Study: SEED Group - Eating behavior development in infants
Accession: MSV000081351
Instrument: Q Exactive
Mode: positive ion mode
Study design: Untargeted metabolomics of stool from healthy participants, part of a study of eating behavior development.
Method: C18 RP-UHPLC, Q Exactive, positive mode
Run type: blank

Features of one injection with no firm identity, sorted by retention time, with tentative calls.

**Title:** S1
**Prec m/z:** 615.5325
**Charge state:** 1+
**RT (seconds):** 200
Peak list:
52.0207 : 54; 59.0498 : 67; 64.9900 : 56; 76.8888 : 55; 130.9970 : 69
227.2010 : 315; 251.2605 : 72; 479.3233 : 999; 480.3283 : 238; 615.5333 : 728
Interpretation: Best ion formula, uncertain: C38H72NaO4+. A better scan would help confirm this. Some main peaks are unassigned, so the spectrum may be mixed.

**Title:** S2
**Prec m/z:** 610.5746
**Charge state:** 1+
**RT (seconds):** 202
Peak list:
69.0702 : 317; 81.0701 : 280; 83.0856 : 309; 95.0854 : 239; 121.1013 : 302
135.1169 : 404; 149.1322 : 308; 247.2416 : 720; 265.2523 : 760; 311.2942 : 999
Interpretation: Tentatively 2-[(Z)-octadec-9-enoyl]oxyethyl octadecanoate, CCCCCCCCC=CCCCCCCCC(=O)OCCOC(=O)CCCCCCCCCCCCCCCCC or a related isomer (C38H72O4, [M+NH4]+). Class: Fatty Acyls. (p = 0.51).
Assigned peaks: 311.2942 C20H39O2+; 265.2523 C18H33O+; 247.2416 C18H31+; 149.1322 C11H17+; 135.1169 C10H15+; 121.1013 C9H13+; 95.0854 C7H11+; 83.0856 C6H11+; 81.0701 C6H9+; 69.0702 C5H9+

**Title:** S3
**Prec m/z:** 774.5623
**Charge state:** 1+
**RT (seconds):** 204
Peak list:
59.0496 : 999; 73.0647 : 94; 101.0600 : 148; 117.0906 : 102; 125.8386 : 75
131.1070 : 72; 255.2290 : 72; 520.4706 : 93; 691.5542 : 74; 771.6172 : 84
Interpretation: Unknown.

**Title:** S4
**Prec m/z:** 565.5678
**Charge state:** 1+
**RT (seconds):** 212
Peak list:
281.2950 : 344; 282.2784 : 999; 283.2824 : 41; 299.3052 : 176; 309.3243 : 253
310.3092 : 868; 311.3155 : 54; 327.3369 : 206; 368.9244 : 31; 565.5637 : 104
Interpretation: Tentatively N-[2-(hexadecanoylamino)ethyl]octadecanamide, CCCCCCCCCCCCCCCCCC(=O)NCCNC(=O)CCCCCCCCCCCCCCC or a related isomer (C36H72N2O2, [M+H]+). (p = 0.65).
Chance of each structure for C36H72N2O2 [M+H]+: 0.65 N-[2-(hexadecanoylamino)ethyl]octadecanamide, CCCCCCCCCCCCCCCCCC(=O)NCCNC(=O)CCCCCCCCCCCCCCC; 0.35 something else
Assigned peaks: 565.5637 C36H73N2O2+ precursor; 327.3369 C20H43N2O+; 310.3092 C20H40NO+; 299.3052 C18H39N2O+; 282.2784 C18H36NO+; 281.2950 C18H37N2+

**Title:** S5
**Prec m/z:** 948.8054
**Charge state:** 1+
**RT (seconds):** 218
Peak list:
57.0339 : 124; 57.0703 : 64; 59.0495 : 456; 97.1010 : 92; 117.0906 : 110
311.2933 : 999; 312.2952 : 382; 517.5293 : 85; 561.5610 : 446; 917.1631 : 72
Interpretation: Unassigned.

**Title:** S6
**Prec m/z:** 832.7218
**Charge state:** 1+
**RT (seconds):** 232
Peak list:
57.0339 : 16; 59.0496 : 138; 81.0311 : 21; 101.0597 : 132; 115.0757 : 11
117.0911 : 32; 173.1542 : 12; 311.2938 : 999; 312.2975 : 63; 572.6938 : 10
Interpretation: No annotation.

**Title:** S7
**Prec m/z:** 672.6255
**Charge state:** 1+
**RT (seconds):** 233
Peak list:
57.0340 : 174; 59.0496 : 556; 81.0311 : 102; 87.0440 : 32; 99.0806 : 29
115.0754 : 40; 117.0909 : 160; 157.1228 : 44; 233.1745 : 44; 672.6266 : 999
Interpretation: Ranked ion formulas (unconfirmed): C44H82NO3+ 0.26.

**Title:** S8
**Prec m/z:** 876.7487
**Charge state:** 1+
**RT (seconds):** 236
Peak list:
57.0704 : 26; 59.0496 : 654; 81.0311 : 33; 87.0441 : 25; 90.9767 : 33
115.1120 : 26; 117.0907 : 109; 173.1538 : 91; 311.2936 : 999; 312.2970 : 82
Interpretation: Not annotated.

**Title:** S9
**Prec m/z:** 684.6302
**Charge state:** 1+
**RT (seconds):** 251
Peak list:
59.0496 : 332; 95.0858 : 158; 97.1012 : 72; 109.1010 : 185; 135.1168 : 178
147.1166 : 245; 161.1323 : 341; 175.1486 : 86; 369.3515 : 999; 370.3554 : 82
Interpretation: Ion C45H82NO3+, likely [M+NH4]+ of C45H78O3; structure open. (p = 0.85).
Assigned peaks: 369.3515 C27H45+; 175.1486 C13H19+; 161.1323 C12H17+; 147.1166 C11H15+; 135.1168 C10H15+; 109.1010 C8H13+; 97.1012 C7H13+; 95.0858 C7H11+; 59.0496 C3H7O+

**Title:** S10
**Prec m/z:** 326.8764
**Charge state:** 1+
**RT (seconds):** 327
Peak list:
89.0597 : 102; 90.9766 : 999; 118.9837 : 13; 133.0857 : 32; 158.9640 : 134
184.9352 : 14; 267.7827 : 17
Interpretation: Likely inorganic or metal-containing ion. (p = 0.80)

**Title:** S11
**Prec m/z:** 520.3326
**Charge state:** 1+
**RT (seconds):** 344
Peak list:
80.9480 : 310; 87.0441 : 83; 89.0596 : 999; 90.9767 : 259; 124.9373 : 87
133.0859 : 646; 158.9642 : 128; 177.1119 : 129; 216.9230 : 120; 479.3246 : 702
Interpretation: [M+NH4]+ of C22H46O12, probably undecaethylene glycol, OCCOCCOCCOCCOCCOCCOCCOCCOCCOCCOCCO. (p = 0.75).
Chance of each structure for C22H46O12 [M+NH4]+: 0.75 undecaethylene glycol, OCCOCCOCCOCCOCCOCCOCCOCCOCCOCCOCCO; 0.25 something else
Assigned peaks: 177.1119 C8H17O4+ from *CCOCCOCCOCCO; 133.0859 C6H13O3+ from *CCOCCOCCO; 89.0596 C4H9O2+ from *CCOCCO; 87.0441 C4H7O2+

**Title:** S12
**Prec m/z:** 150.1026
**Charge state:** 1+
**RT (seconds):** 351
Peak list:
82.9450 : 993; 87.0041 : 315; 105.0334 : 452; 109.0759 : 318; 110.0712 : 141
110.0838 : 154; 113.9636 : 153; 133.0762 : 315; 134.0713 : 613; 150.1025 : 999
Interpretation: Ion formula C8H12N3+; adduct and structure open.

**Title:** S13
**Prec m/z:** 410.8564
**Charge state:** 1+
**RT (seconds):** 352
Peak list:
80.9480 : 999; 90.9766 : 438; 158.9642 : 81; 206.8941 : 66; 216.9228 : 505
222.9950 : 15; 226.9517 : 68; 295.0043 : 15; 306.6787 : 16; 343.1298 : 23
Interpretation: Likely inorganic or metal-containing ion. (p = 0.80)

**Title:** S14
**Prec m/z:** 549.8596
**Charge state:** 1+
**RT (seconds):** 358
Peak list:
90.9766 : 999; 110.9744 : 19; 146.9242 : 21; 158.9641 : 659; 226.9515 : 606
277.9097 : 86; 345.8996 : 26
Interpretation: Likely inorganic or metal-containing ion. (p = 0.80)

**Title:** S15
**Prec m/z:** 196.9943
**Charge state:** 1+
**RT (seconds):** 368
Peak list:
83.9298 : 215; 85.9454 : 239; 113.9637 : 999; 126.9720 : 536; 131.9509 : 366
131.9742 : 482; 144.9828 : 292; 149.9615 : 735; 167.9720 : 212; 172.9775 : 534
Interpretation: Likely inorganic or metal-containing ion. (p = 0.80)

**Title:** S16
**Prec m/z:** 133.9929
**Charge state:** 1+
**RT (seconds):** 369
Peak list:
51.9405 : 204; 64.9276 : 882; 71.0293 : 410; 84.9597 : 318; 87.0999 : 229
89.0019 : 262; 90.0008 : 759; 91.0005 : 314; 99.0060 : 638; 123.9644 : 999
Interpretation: Unassigned.

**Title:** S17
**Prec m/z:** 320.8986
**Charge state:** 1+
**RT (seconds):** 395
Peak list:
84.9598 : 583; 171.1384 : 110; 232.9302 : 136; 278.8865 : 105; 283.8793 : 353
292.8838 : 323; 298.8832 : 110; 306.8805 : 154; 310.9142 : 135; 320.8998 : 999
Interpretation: Likely inorganic or metal-containing ion. (p = 0.80)

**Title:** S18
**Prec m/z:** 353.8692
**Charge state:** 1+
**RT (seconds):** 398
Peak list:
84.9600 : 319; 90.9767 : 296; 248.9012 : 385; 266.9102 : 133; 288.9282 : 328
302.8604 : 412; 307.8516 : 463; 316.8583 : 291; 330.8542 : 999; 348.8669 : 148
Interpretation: Likely inorganic or metal-containing ion. (p = 0.65)

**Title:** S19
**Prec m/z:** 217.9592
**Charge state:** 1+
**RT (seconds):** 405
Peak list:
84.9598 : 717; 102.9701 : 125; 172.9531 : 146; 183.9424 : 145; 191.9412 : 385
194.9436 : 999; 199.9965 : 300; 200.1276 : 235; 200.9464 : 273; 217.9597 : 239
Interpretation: Likely inorganic or metal-containing ion. (p = 0.80)

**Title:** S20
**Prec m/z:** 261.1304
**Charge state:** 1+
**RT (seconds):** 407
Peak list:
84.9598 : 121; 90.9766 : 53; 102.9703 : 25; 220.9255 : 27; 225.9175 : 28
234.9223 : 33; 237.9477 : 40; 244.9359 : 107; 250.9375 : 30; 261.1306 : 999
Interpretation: Ion formula C10H22NaO6+; adduct and structure open. Another ion of the same compound would help confirm this.

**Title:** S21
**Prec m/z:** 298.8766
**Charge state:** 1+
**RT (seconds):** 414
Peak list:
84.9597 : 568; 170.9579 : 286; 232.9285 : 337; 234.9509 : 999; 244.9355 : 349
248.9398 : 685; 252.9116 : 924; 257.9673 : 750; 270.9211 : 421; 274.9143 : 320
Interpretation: Likely inorganic or metal-containing ion. (p = 0.65)

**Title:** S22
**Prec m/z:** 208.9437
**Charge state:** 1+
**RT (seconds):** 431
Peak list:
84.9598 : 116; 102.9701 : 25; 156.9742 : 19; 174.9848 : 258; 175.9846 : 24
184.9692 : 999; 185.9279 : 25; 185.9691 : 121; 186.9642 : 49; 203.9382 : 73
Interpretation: Likely inorganic or metal-containing ion. (p = 0.80)

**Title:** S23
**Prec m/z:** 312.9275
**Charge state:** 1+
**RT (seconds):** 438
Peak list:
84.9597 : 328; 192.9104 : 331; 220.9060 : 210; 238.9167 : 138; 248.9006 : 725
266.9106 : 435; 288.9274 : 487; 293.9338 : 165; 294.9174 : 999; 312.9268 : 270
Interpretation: Likely inorganic or metal-containing ion. (p = 0.80)

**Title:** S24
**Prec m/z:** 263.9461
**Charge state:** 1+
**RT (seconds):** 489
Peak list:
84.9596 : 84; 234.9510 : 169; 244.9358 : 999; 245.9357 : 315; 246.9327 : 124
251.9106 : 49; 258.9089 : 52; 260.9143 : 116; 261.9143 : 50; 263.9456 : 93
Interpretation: Likely inorganic or metal-containing ion. (p = 0.80)

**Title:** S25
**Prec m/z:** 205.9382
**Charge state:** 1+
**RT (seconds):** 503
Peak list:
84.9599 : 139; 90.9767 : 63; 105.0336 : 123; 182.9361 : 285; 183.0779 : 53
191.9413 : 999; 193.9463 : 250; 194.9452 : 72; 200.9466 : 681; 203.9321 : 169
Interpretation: Likely inorganic or metal-containing ion. (p = 0.80)

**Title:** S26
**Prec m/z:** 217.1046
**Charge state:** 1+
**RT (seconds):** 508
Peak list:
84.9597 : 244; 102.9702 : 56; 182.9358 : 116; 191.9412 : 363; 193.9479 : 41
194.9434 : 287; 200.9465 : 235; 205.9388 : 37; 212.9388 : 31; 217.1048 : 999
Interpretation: Likely inorganic or metal-containing ion. (p = 0.80)

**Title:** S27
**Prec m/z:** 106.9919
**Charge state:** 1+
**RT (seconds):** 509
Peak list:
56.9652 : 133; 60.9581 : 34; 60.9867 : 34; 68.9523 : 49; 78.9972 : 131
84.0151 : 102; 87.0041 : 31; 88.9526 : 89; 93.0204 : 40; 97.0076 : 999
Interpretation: Likely aluminium adduct ion: AlCH4O4+. (p = 0.80)

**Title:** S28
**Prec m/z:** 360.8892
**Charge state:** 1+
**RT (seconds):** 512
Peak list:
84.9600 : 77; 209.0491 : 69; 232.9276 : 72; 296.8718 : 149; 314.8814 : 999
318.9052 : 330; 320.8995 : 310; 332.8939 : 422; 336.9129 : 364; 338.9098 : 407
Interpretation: Likely inorganic or metal-containing ion. (p = 0.80)

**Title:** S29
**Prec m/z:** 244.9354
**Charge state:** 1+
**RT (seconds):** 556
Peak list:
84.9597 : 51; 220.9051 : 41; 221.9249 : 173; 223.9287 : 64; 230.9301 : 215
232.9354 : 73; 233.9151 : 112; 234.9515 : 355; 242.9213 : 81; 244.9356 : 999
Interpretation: Likely inorganic or metal-containing ion. (p = 0.80)
